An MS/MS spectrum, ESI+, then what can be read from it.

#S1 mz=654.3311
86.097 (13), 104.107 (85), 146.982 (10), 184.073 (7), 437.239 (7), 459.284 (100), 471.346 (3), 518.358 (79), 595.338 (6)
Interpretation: Fragments with one fitting formula: 104.107 C5H14NO+, 86.097 C5H12N+. Commonly read as 104.107 (choline), though other structures fit. Formula: undetermined. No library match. Eluted at 315 s.

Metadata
Organism: Tunicata
Mass spectrometer: 6545 Q-TOF LC/MS
Study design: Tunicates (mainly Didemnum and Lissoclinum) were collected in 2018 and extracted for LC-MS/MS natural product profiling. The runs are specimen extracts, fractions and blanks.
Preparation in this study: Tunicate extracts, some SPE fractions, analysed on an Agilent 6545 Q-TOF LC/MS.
Method: Agilent 6545 Q-TOF LC/MS
Material: tunicate
Data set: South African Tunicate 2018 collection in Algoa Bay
